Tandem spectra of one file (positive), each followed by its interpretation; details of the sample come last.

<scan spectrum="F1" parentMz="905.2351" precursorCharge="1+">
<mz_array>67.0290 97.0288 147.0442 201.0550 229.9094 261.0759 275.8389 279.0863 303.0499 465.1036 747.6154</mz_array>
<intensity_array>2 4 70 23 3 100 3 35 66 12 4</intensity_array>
<assignment>"" "C5H5O2+" "C9H7O2+" "C12H9O3+" "" "C14H13O5+" "" "C14H15O6+" "C15H11O7+" "C21H21O12+" ""</assignment>
</scan>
Likely formula C41H44O23 ([M+H]+, ion C41H45O23+). Likely class: Flavonoids. Estimated probability 0.87. Eluted at 3.7 min.
Structure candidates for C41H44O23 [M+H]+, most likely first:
  Quercetin 3-(2'''-p-coumarylsambubioside)-7-glucoside, O=C(C=Cc1ccc(O)cc1)OC1C(OC2C(Oc3c(-c4ccc(O)c(O)c4)oc4cc(OC5OC(CO)C(O)C(O)C5O)cc(O)c4c3=O)OC(CO)C(O)C2O)OCC(O)C1O (0.06)
  O=C(C=Cc1ccc(O)cc1)OCC1(O)COC(OC2C(Oc3c(-c4ccc(O)c(O)c4)oc4cc(OC5OC(CO)C(O)C(O)C5O)cc(O)c4c3=O)OC(CO)C(O)C2O)C1O (in silico) (0.05)
  none of these (0.89)

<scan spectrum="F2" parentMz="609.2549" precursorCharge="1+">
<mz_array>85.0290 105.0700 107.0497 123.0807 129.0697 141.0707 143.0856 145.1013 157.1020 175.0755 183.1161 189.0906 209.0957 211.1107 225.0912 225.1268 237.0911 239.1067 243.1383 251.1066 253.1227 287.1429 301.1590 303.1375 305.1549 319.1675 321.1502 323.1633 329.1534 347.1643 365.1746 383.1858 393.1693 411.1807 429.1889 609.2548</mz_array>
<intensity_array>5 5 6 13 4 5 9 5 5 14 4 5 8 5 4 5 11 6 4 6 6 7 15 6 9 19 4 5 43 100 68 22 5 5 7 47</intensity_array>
<assignment>"C4H5O2+" "C8H9+" "C7H7O+" "C8H11O+" "C10H9+" "C11H9+" "C11H11+" "C11H13+" "C12H13+" "C11H11O2+" "C14H15+" "C12H13O2+" "C15H13O+" "" "C15H13O2+" "C16H17O+" "C16H13O2+" "C16H15O2+" "C16H19O2+" "C17H15O2+" "C17H17O2+" "C21H19O+" "C22H21O+" "C21H19O2+" "C21H21O2+" "" "C21H21O3+" "C21H23O3+" "C23H21O2+" "" "C23H25O4+" "C23H27O5+" "" "C24H27O6+" "" "C30H41O13+ (precursor)"</assignment>
</scan>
Likely formula C30H40O13 ([M+H]+, ion C30H41O13+). Estimated probability 0.83. Eluted at 3.9 min.

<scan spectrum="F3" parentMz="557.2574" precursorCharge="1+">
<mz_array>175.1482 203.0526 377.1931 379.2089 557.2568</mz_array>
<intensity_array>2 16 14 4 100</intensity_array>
<assignment>"C13H19+" "C6H12NaO6+" "C19H30NaO6+" "C19H32NaO6+" "C25H42NaO12+ (precursor)"</assignment>
</scan>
Tentatively CC1=C(C=CC(C)OC2OC(CO)C(O)C(O)C2O)C(C)(C)CC(OC2OC(CO)C(O)C(O)C2O)C1 or a related isomer (C25H42O12, [M+Na]+). Likely class: Prenol lipids. Estimated probability 0.61. Eluted at 3.9 min.
Structure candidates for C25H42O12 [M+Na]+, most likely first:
  CC1=C(C=CC(C)OC2OC(CO)C(O)C(O)C2O)C(C)(C)CC(OC2OC(CO)C(O)C(O)C2O)C1 (0.61)
  none of these (0.39)

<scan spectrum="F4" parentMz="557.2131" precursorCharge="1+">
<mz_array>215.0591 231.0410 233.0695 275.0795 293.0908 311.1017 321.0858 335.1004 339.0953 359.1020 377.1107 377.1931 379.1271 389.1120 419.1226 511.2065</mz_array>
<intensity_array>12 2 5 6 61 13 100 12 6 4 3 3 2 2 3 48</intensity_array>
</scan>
Mass differences fit CH2O2 to 511.2065. Tentative formulas, best first: C28H33N2O10+, score 0.62. The first would be C28H32N2O10 as [M+H]+. If C28H33N2O10+: assigned ions: 511.2065 C27H31N2O8+, 321.0858 C18H13N2O4+, 311.1017 C17H15N2O4+, 293.0908 C17H13N2O3+. Eluted at 3.8 min.

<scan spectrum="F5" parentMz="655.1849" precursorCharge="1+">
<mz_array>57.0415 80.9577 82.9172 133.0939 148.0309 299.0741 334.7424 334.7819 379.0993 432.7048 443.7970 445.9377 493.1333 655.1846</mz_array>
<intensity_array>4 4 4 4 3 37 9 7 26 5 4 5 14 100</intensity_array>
<assignment>"" "" "" "" "" "C11H16NaO8+" "" "" "C16H20NaO9+" "" "" "" "C21H26NaO12+" "C27H36NaO17+ (precursor)"</assignment>
</scan>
Best ion formula, uncertain: C27H36NaO17+. This scan alone may not settle the call. Estimated probability 0.78. Eluted at 3.8 min.

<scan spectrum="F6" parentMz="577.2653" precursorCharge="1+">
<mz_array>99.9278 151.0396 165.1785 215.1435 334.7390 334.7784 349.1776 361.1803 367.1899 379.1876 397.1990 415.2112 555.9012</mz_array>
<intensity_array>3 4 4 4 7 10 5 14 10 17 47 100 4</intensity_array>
<assignment>"" "C8H7O3+" "" "C15H19O+" "" "" "" "" "C23H27O4+" "" "" "C24H31O6+" ""</assignment>
</scan>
Best ion formula, uncertain: C30H41O11+. This spectrum alone may not be enough to confirm it. Estimated probability 0.62. Eluted at 3.9 min.

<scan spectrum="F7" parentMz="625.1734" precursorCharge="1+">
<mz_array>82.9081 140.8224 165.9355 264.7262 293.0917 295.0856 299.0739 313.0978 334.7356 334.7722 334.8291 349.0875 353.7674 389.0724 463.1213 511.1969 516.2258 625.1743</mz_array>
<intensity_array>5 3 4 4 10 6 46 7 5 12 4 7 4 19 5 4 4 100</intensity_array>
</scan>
Best ion formula, uncertain: C28H33O16+. This scan alone may not settle the call. Eluted at 3.7 min.

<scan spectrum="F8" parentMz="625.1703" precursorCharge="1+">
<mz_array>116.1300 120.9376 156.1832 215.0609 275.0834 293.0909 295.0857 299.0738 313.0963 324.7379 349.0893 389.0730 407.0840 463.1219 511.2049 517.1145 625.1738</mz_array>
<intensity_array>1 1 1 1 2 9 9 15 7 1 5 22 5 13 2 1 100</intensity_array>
<assignment>"" "" "" "" "" "" "" "C11H16NaO8+" "" "" "C15H18NaO8+" "C15H17O12+" "C15H19O13+" "C20H24NaO11+" "" "C19H26NaO15+" "C26H34NaO16+ (precursor)"</assignment>
</scan>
Likely formula C26H34O16 ([M+Na]+, ion C26H34NaO16+). This scan alone may not settle the call. Estimated probability 0.71. Eluted at 3.8 min.

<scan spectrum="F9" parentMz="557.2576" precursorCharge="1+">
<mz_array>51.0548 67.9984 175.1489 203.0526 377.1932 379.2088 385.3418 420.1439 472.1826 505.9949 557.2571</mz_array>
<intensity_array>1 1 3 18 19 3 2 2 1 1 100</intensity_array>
<assignment>"" "" "C13H19+" "C6H12NaO6+" "C19H30NaO6+" "C19H32NaO6+" "" "" "" "" "C25H42NaO12+ (precursor)"</assignment>
</scan>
Tentatively CC1=C(C=CC(C)OC2OC(CO)C(O)C(O)C2O)C(C)(C)CC(OC2OC(CO)C(O)C(O)C2O)C1 or a related isomer (C25H42O12, [M+Na]+). Likely class: Prenol lipids. Estimated probability 0.60. Eluted at 3.8 min.
Structure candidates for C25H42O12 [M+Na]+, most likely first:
  CC1=C(C=CC(C)OC2OC(CO)C(O)C(O)C2O)C(C)(C)CC(OC2OC(CO)C(O)C(O)C2O)C1 (0.60)
  none of these (0.40)

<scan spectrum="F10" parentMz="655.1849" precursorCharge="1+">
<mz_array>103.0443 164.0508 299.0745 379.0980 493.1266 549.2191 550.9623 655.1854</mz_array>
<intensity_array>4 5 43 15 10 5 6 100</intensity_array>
<assignment>"" "" "C11H16NaO8+" "" "" "" "" "C27H36NaO17+ (precursor)"</assignment>
</scan>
Likely formula C27H36O17 ([M+Na]+, ion C27H36NaO17+). This scan alone may not settle the call. Estimated probability 0.87. Eluted at 3.7 min.

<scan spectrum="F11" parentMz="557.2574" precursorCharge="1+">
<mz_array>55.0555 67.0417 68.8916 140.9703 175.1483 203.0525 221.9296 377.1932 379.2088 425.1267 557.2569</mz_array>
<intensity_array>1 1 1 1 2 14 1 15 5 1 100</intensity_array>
<assignment>"" "" "" "" "C13H19+" "C6H12NaO6+" "" "C19H30NaO6+" "C19H32NaO6+" "" "C25H42NaO12+ (precursor)"</assignment>
</scan>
Tentatively CC1=C(C=CC(C)OC2OC(CO)C(O)C(O)C2O)C(C)(C)CC(OC2OC(CO)C(O)C(O)C2O)C1 or a related isomer (C25H42O12, [M+Na]+). Likely class: Prenol lipids. Estimated probability 0.61. Eluted at 3.9 min.
Structure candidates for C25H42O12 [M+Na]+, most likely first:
  CC1=C(C=CC(C)OC2OC(CO)C(O)C(O)C2O)C(C)(C)CC(OC2OC(CO)C(O)C(O)C2O)C1 (0.61)
  none of these (0.39)

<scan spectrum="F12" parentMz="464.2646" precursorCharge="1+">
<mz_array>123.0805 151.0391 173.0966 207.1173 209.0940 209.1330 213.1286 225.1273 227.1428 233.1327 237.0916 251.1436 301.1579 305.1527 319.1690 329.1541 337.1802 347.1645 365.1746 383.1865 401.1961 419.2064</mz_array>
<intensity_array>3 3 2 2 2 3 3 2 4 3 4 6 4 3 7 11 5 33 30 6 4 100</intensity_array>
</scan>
Mass differences fit C2H7N to 419.2064. Tentative formulas, best first: C25H38NO7+, score 0.73. If C25H38NO7+: fragment formulas: 419.2064 C23H31O7+, 383.1865 C23H27O5+, 365.1746 C23H25O4+, 347.1645 C23H23O3+, 337.1802 C22H25O3+, 319.1690 C22H23O2+, 301.1579 C22H21O+, 251.1436 C18H19O+, 227.1428 C16H19O+. Eluted at 3.7 min.

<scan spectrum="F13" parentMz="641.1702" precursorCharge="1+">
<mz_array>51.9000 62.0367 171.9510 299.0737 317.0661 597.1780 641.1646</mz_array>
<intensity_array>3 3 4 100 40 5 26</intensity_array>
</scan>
Ion formula C28H33O17+; adduct and structure open. This scan alone may not settle the call. Eluted at 3.7 min.

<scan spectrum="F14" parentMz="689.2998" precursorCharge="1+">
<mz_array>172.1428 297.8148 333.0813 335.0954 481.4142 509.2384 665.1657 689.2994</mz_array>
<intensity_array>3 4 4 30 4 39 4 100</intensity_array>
<assignment>"" "" "" "C11H20NaO10+" "" "C24H38NaO10+" "" "C30H50NaO16+ (precursor)"</assignment>
</scan>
Best ion formula, uncertain: C30H50NaO16+. Estimated probability 0.73. Eluted at 3.8 min.

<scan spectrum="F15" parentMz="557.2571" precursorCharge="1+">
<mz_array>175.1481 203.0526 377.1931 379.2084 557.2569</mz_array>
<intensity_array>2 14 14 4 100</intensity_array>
<assignment>"C13H19+" "C6H12NaO6+" "C19H30NaO6+" "C19H32NaO6+" "C25H42NaO12+ (precursor)"</assignment>
</scan>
Tentatively CC1=C(C=CC(C)OC2OC(CO)C(O)C(O)C2O)C(C)(C)CC(OC2OC(CO)C(O)C(O)C2O)C1 or a related isomer (C25H42O12, [M+Na]+). Likely class: Prenol lipids. Estimated probability 0.61. Eluted at 3.9 min.
Structure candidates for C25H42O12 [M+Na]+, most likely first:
  CC1=C(C=CC(C)OC2OC(CO)C(O)C(O)C2O)C(C)(C)CC(OC2OC(CO)C(O)C(O)C2O)C1 (0.61)
  none of these (0.39)

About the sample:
Species: Gaultheria procumbens
Acquired on: Orbitrap Fusion
Setting: botanical garden, adult live plants
Material: leaf
Data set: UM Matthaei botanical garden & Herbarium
Tags: Plant peptides
Accession: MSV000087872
